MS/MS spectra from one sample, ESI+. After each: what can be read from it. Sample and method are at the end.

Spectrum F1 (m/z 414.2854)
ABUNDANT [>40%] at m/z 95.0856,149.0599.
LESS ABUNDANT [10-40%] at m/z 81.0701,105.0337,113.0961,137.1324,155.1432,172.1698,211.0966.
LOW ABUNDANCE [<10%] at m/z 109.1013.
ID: Ion formula probably C22H40NO6+. Retention 10.2 min.
Assigned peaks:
  81.0701 C6H9+
  95.0856 C7H11+
  105.0337 C7H5O+
  109.1013 C8H13+
  113.0961 C7H13O+
  137.1324 C10H17+
  149.0599 C9H9O2+
  155.1432 C10H19O+
  172.1698 C10H22NO+
  211.0966 C11H15O4+

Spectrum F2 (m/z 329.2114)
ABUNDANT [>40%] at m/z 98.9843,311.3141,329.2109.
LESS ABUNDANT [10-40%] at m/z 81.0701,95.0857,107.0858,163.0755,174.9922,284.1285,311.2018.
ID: Ion formula probably C21H29O3+. Much of the strong signal is not assigned to this ion. Retention 10.0 min.

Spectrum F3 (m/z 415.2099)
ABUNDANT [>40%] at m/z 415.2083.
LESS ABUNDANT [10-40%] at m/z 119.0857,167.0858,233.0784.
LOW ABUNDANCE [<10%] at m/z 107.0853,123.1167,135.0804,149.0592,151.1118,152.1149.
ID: C22H32NaO6+; most likely C22H32O6 as [M+Na]+. No structure assigned. Retention 10.1 min.
Assigned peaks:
  107.0853 C8H11+
  119.0857 C9H11+
  123.1167 C9H15+
  135.0804 C9H11O+
  149.0592 C9H9O2+
  151.1118 C10H15O+
  167.0858 C13H11+
  233.0784 C11H14NaO4+
  415.2083 C22H32NaO6+ precursor

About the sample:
Source given for the study: environmental samples
MS platform: Q Exactive
Setting: coral reef
Material: reef water dissolved organic matter
Project: Moorea2021 Diel PearlJam Recharge
